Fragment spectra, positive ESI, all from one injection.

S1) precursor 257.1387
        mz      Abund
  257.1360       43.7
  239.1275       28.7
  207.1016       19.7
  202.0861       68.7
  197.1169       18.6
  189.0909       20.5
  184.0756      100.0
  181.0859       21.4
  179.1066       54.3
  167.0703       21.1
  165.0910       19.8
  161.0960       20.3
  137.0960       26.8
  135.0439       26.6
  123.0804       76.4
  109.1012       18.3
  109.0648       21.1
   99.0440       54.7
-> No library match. No formula scored well. Precursor loses H2O to 239.1275, C2H4O2 to 197.1169. Small ions: 167.0703 C9H11O3+, 165.0910 C10H13O2+, 137.0960 C9H13O+, 109.1012 C8H13+, 109.0648 C7H9O+, 99.0440 C5H7O2+. RT = 354 s

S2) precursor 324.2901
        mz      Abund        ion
  324.2894      100.0 C20H38NO2+ (precursor)
  307.1542        3.1
  307.1164        2.3
  306.1735        2.3
  306.1368        2.7
  292.1187        1.8
  289.1431        3.2
  289.1060        1.8
  288.1650        1.4
  261.1480        1.5
  201.1116        1.8
  123.0803        1.6
  109.0650        2.1   C7H9O+
  107.0856        1.5   C8H11+
  101.0599        1.5  C5H9O2+
   95.0856        1.6   C7H11+
   93.0701        1.4    C7H9+
   84.0809       14.0  C5H10N+
-> Best ion formula, uncertain: C20H38NO2+. RT = 354 s

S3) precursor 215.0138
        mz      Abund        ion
  215.0136       76.5 C9H9Cl2N2+ (precursor)
  197.1172        3.5
  179.1065        4.2
  179.0369      100.0 C9H8ClN2+ loss of HCl
  161.0960        8.7
  155.1066        3.0
  151.1117       24.0
  144.0680        4.3
  137.0960        3.7
  133.1011       42.9
  109.1012       12.2
  107.0855        5.8
  105.0699        5.3 C8H9+ loss of CCl2N2
   97.0648        3.9
   95.0855        5.6
   93.0699        3.2
   91.0542        8.5 C7H7+ loss of C2H2Cl2N2
   81.0700        4.5 C6H9+ loss of C3Cl2N2
-> Best ion formula, uncertain: C9H9Cl2N2+. RT = 360 s

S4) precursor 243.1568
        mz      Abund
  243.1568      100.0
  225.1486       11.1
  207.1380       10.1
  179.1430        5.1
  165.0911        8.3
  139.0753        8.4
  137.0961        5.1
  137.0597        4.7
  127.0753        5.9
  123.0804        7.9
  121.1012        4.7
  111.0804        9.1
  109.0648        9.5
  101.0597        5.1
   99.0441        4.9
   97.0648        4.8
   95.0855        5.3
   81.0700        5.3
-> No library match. No formula scored well. RT = 362 s

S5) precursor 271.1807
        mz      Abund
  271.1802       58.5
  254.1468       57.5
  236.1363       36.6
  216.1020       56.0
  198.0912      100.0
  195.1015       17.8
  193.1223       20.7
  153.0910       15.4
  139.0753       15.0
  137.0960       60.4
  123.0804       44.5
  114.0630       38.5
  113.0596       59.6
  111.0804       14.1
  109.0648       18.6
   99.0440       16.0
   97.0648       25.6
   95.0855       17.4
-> Best ion formula, uncertain: C17H23N2O+. RT = 368 s

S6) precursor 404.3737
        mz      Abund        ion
  404.3724       65.5 C23H50NO4+ (precursor)
  386.3628       48.8 C23H48NO3+ loss of H2O
  372.2381       18.5
  368.3524       52.1 C23H46NO2+ loss of 2 H2O
  350.3418       49.5 C23H44NO+ loss of 3 H2O
  336.2173       21.5
  228.1960      100.0
  226.1805       31.4
  211.1693       18.7 C13H23O2+ loss of C10H27NO2
  193.1587       32.4 C13H21O+
  175.1482       47.3  C13H19+
  127.0390       18.6
  109.1012       41.5   C8H13+
   95.0856       53.6   C7H11+
   83.0857       18.3   C6H11+
   83.0493       27.5   C5H7O+
   81.0700       35.2    C6H9+
   81.0337       18.2   C5H5O+
-> Best ion formula, uncertain: C23H50NO4+. RT = 411 s

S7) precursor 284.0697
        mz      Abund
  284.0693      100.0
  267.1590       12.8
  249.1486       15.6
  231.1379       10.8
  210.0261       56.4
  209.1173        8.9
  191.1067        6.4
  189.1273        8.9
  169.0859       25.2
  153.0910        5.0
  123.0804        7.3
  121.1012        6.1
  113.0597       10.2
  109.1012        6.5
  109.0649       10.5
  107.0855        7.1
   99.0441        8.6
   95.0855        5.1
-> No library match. No formula scored well. Small ions: 169.0859 C9H13O3+, 153.0910 C9H13O2+, 113.0597 C6H9O2+, 109.1012 C8H13+, 109.0649 C7H9O+, 107.0855 C8H11+, 99.0441 C5H7O2+, 95.0855 C7H11+. RT = 436 s

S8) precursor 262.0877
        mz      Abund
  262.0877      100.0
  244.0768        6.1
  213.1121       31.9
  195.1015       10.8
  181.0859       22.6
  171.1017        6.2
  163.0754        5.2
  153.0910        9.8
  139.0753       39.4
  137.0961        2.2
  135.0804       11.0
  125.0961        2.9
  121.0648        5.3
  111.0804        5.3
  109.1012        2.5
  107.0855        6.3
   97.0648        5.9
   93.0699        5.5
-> Best ion formula, uncertain: C14H13FNO3+. Another ion of the same compound would help confirm this. RT = 440 s

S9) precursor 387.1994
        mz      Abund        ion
  387.1993      100.0 C17H32NaO8+ (precursor)
  369.1689        0.7
  271.1152       17.4 C11H20NaO6+ loss of C6H12O2
  241.1412       10.1 C11H22NaO4+ loss of C6H10O4
  183.0996        2.5 C8H16NaO3+
  157.0834        1.3 C6H14NaO3+
  139.0745        1.8 C8H11O2+
  137.0962        0.7  C9H13O+
  125.0961        0.8  C8H13O+
  123.0804        0.9
  109.1012        0.6
  109.0647        0.7   C7H9O+
  107.0855        0.9   C8H11+
   99.0438        0.6
   97.0648        1.2   C6H9O+
   95.0855        0.9   C7H11+
   93.0699        0.7
   81.0702        0.7    C6H9+
-> C17H32NaO8+; most likely C17H32O8 as [M+Na]+. No structure assigned. Another ion of the same compound would help confirm this. RT = 449 s

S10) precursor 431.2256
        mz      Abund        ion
  431.2254      100.0 C19H36NaO9+ (precursor)
  315.1412       19.9 C13H24NaO7+ loss of C6H12O2
  271.1151       10.3 C11H20NaO6+ loss of C8H16O3
  209.1290        1.7
  201.1095        3.7 C8H18NaO4+
  183.0992        7.1 C8H16NaO3+
  157.0837        1.0 C6H14NaO3+
  135.0803        0.8  C9H11O+
  133.1012        0.8
  125.0960        0.7
  123.0805        1.0
  121.0647        0.8
  119.0856        0.8   C9H11+
  109.0648        1.1   C7H9O+
   99.0440        1.1  C5H7O2+
   95.0855        0.8
   95.0491        1.0   C6H7O+
   93.0698        0.9    C7H9+
-> C19H36NaO9+; most likely C19H36O9 as [M+Na]+. No structure assigned. RT = 451 s

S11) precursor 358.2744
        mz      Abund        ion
  358.2741      100.0 C23H36NO2+ (precursor)
  323.1851        7.2
  305.1745        2.3
  213.1117        4.0
  195.1013        3.2
  169.0859       13.9
  157.0859        2.5
  155.1066        2.3 C9H15O2+
  155.0704        2.1
  153.0911        3.4 C9H13O2+
  139.0754        5.2 C8H11O2+
  137.0960        2.6  C9H13O+
  123.0804       13.9
  113.0596        2.7  C6H9O2+
  111.0805        7.3  C7H11O+
  109.1012        3.3   C8H13+
  109.0648        6.6   C7H9O+
   97.0648        3.5   C6H9O+
-> Best ion formula, uncertain: C23H36NO2+. RT = 467 s

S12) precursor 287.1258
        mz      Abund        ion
  287.1259      100.0 C15H20NaO4+ (precursor)
  270.1765        7.1
  252.1676        8.8
  234.1573       10.1
  206.1626        6.3
  145.1013        5.7 C11H13+ loss of C4H7NaO4
  124.1121       11.7
  123.0805        7.8
  121.1012        6.5
  111.0804        5.1 C7H11O+ loss of C8H9NaO3
  111.0441       10.4 C6H7O2+ loss of C9H13NaO2
  109.1013        5.9 C8H13+ loss of C7H7NaO4
  109.0648        5.6 C7H9O+ loss of C8H11NaO3
  107.0856        7.4 C8H11+ loss of C7H9NaO4
   99.0441        7.1 C5H7O2+ loss of C10H13NaO2
   97.0648        5.8 C6H9O+ loss of C9H11NaO3
   95.0856        6.9 C7H11+ loss of C8H9NaO4
   93.0699        5.2 C7H9+ loss of C8H11NaO4
-> Best ion formula, uncertain: C15H20NaO4+. Another ion of the same compound would help confirm this. RT = 476 s

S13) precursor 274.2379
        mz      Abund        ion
  274.2381      100.0 C15H32NO3+ (precursor)
  257.1750        7.1
  225.1486       20.2
  215.1646        8.1 C12H23O3+ loss of C3H9N
  214.2166       40.5 C13H28NO+ loss of C2H4O2
  197.1537       11.6 C12H21O2+ loss of C3H11NO
  183.1017        9.3
  179.1432       12.9 C12H19O+ loss of C3H13NO2
  161.1326       14.8 C12H17+ loss of C3H15NO3
  123.1168       13.2 C9H15+ loss of C6H17NO3
  123.0804       12.3
  121.1012       14.1
  113.0597        9.7 C6H9O2+ loss of C9H23NO
  109.1012        7.4 C8H13+ loss of C7H19NO3
   95.0856       17.4 C7H11+ loss of C8H21NO3
   88.0758       32.0 C4H10NO+ loss of C11H22O2
   85.0649        7.4 C5H9O+ loss of C10H23NO2
   81.0701       11.4 C6H9+ loss of C9H23NO3
-> Best ion formula, uncertain: C15H32NO3+. RT = 484 s

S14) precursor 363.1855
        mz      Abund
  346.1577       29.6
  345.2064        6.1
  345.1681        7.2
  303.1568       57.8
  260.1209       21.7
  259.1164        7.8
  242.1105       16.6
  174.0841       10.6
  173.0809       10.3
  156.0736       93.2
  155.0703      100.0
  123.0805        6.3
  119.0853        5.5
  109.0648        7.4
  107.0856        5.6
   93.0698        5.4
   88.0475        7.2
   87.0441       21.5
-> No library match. No formula scored well. Precursor loses NH3 to 346.1577. Small ions: 173.0809 C8H13O4+, 155.0703 C8H11O3+, 119.0853 C9H11+, 109.0648 C7H9O+, 107.0856 C8H11+, 93.0698 C7H9+, 87.0441 C4H7O2+. RT = 489 s

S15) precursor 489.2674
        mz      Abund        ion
  489.2674      100.0 C22H42NaO10+ (precursor)
  373.1833       10.1 C16H30NaO8+ loss of C6H12O2
  329.1571        5.6 C14H26NaO7+ loss of C8H16O3
  315.1414        7.8 C13H24NaO7+ loss of C9H18O3
  271.1151        3.4 C11H20NaO6+
  259.1520        1.7 C11H24NaO5+
  241.1411       11.5 C11H22NaO4+
  215.1250        0.8 C9H20NaO4+
  201.1096        1.6 C8H18NaO4+
  197.1148        1.9 C9H18NaO3+
  183.0993        4.4 C8H16NaO3+
  109.0649        0.5   C7H9O+
-> C22H42NaO10+; most likely C22H42O10 as [M+Na]+. No structure assigned. RT = 497 s

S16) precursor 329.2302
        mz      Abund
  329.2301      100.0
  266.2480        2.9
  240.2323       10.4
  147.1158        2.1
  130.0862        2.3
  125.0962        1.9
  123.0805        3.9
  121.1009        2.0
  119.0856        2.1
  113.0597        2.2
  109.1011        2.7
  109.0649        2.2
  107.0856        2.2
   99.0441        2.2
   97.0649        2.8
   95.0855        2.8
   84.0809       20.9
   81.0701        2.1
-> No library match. No formula scored well. Small ions: 125.0962 C8H13O+, 119.0856 C9H11+, 113.0597 C6H9O2+, 109.1011 C8H13+, 109.0649 C7H9O+, 107.0856 C8H11+, 99.0441 C5H7O2+, 97.0649 C6H9O+, 95.0855 C7H11+, 84.0809 C5H10N+, 81.0701 C6H9+. Often a marker: 84.0809 (lysine or pipecolate immonium); isomers are possible. RT = 511 s

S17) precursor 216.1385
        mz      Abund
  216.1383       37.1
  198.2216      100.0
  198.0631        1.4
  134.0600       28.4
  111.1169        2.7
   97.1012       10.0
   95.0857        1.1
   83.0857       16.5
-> C14H18NO+; most likely C14H17NO as [M+H]+. No structure assigned. Much of the strong signal is not assigned to this ion. RT = 518 s

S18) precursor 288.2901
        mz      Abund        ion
  288.2899      100.0 C17H38NO2+ (precursor)
  271.1907        1.1
  239.1643        5.6
  228.1468        2.7
  207.1744        1.7
  203.1431        1.0
  121.1012        1.2
  120.1020        1.6 C5H14NO2+ loss of C12H24
  118.1225        1.1 C6H16NO+ loss of C11H22O
  109.1012        1.5 C8H13+ loss of C9H25NO2
  107.0855        1.0
  106.0863       25.8 C4H12NO2+ loss of C13H26
  102.0914        1.1 C5H12NO+ loss of C12H26O
   97.0649        1.3 C6H9O+ loss of C11H29NO
   95.0856        1.2 C7H11+ loss of C10H27NO2
   88.0758       10.8 C4H10NO+
   85.1013        3.3   C6H13+
   83.0856        1.2   C6H11+
-> Best ion formula, uncertain: C17H38NO2+. RT = 536 s.
Ranked candidates for C17H34O2 [M+NH4]+: 0.30 Methyl hexadecanoate, CCCCCCCCCCCCCCCC(=O)OC | 0.30 FA 17:0, CCCCCCCCCCCCCCCCC(=O)O | 0.40 none of these

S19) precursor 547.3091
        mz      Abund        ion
  547.3099      100.0 C25H48NaO11+ (precursor)
  431.2257        3.7 C19H36NaO9+ loss of C6H12O2
  387.1998        2.0 C17H32NaO8+ loss of C8H16O3
  373.1836       12.9 C16H30NaO8+ loss of C9H18O3
  329.1573        7.9 C14H26NaO7+
  315.1414        1.8 C13H24NaO7+
  299.1832        4.6 C14H28NaO5+
  271.1161        0.7 C11H20NaO6+
  259.1523        2.6 C11H24NaO5+
  255.1572        2.3 C12H24NaO4+
  241.1413       12.4 C11H22NaO4+
  215.1256        1.4 C9H20NaO4+
  197.1150        3.6 C9H18NaO3+
  183.0994        3.1 C8H16NaO3+
  123.0804        0.9
  109.0649        1.0   C7H9O+
   95.0492        0.6   C6H7O+
   93.0700        0.6    C7H9+
-> C25H48NaO11+; most likely C25H48O11 as [M+Na]+. No structure assigned. RT = 539 s

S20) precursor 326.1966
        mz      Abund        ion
  326.1973       19.5 C17H28NO5+ (precursor)
  309.1700        7.1 C17H25O5+ loss of NH3
  291.1958        5.9
  281.2108        7.3
  271.1218        8.1
  263.1646       10.0 C16H23O3+ loss of CH5NO2
  207.1017       18.3 C12H15O3+ loss of C5H13NO2
  179.1066        8.4 C11H15O2+ loss of C6H13NO3
  179.0705        8.9 C10H11O3+ loss of C7H17NO2
  165.0909        6.3 C10H13O2+ loss of C7H15NO3
  157.0861        6.2 C8H13O3+ loss of C9H15NO2
  127.0754      100.0 C7H11O2+ loss of C10H17NO3
  123.0805        9.7
  119.0854        6.0   C9H11+
  111.0806        8.4  C7H11O+
  109.1012        6.5   C8H13+
   97.0649        6.2   C6H9O+
   95.0856        6.1   C7H11+
-> C17H28NO5+; most likely C17H24O5 as [M+NH4]+. No structure assigned. RT = 554 s

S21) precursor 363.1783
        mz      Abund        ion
  363.1778      100.0 C18H28NaO6+ (precursor)
  345.2047        8.9
  319.1893        2.7
  303.1578        2.8
  301.2144        4.6
  275.1985       11.7 C16H28NaO2+ loss of C2O4
  261.1101       28.2 C13H18NaO4+ loss of C5H10O2
  203.1433        5.2 C14H19O+ loss of C4H9NaO5
  165.0912        6.3 C10H13O2+ loss of C8H15NaO4
  137.0961        2.9  C9H13O+
  133.1013        3.1
  123.0806        3.1
  119.0856        3.8   C9H11+
  109.0650        5.8   C7H9O+
  107.0857        3.5   C8H11+
   95.0857        3.5   C7H11+
   93.0700        3.2    C7H9+
   81.0702        3.0    C6H9+
-> Best ion formula, uncertain: C18H28NaO6+. RT = 557 s

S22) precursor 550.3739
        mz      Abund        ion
  550.3738      100.0 C31H52NO7+ (precursor)
  532.0972        9.8
  518.3367        1.8
  248.1491        2.0 C11H22NO5+
  192.1230       10.5 C8H18NO4+
  145.1012        1.6  C11H13+
  132.1019        2.1 C6H14NO2+
  131.0856        2.2  C10H11+
  119.0855        2.5   C9H11+
  117.0698        1.8    C9H9+
  107.0854        2.1   C8H11+
  105.0699        2.7    C8H9+
  104.1070       13.8 C5H14NO+
   95.0855        3.0   C7H11+
   93.0699        4.1    C7H9+
   91.0537        3.8    C7H7+
   81.0700        3.3    C6H9+
   79.0544        3.7    C6H7+
-> Best ion formula, uncertain: C31H52NO7+. RT = 612 s

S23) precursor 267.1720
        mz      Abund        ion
  235.1693        9.6
  235.0965       19.6
  217.1588        6.5
  207.1015       30.2
  189.1637        6.6
  179.1066        5.4
  175.1481        4.2
  155.0467        8.9 C4H12O4P+ loss of C8H16
  133.1011        5.7
  123.0804        3.8
  121.1011        5.5
  119.0855        5.2 C9H11+ loss of C3H17O4P
  109.1012        5.7 C8H13+ loss of C4H15O4P
  107.0855        4.6 C8H11+ loss of C4H17O4P
   98.9842      100.0 H4O4P+ loss of C12H24
   95.0855        6.3 C7H11+ loss of C5H17O4P
   93.0699        3.7
   81.0701        4.3 C6H9+ loss of C6H19O4P
-> [M+H]+ of C12H27O4P; best candidate, uncertain: Tributyl phosphate, CCCCOP(=O)(OCCCC)OCCCC. Likely class: Organic phosphoric acids and derivatives. RT = 616 s.
Ranked candidates for C12H27O4P [M+H]+: 0.61 Tributyl phosphate, CCCCOP(=O)(OCCCC)OCCCC | 0.08 Triisobutyl phosphate, CC(C)COP(=O)(OCC(C)C)OCC(C)C | 0.31 none of these

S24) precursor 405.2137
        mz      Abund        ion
  405.2137      100.0 C20H29N4O5+ (precursor)
  159.1169        4.9  C12H15+
  145.1011        8.0  C11H13+
  133.1011       10.6
  131.0855       17.7  C10H11+
  129.0697        5.2   C10H9+
  121.1012        6.5
  119.0855       19.3   C9H11+
  117.0698       15.8    C9H9+
  109.1012        6.9   C8H13+
  107.0855       14.6   C8H11+
  105.0699       25.4    C8H9+
   95.0855       22.5   C7H11+
   95.0491        6.8   C6H7O+
   93.0699       42.0    C7H9+
   91.0543       62.5    C7H7+
   81.0700       32.7    C6H9+
   79.0544       53.1    C6H7+
-> Best ion formula, uncertain: C20H29N4O5+. This spectrum alone may not be enough to confirm it. RT = 617 s

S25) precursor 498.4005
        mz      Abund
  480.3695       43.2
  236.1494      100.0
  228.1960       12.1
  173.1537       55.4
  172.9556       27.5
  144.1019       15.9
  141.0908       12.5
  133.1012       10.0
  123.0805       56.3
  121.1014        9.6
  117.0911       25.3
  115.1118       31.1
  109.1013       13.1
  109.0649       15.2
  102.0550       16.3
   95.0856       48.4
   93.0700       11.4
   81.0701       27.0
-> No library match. No formula scored well. Small ions: 173.1537 C10H21O2+, 144.1019 C7H14NO2+, 141.0908 C8H13O2+, 117.0911 C6H13O2+, 115.1118 C7H15O+, 109.1013 C8H13+, 109.0649 C7H9O+, 102.0550 C4H8NO2+, 95.0856 C7H11+, 93.0700 C7H9+, 81.0701 C6H9+. RT = 622 s

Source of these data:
Source given for the study: environmental samples
Acquired on: Q Exactive
Preparation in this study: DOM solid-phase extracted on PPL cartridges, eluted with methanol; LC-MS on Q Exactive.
Setting: water depth 18 m
Extract: PPL solid-phase extraction, methanol
Material: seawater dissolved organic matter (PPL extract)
Project: DOM - Patagonia Fjord
Repository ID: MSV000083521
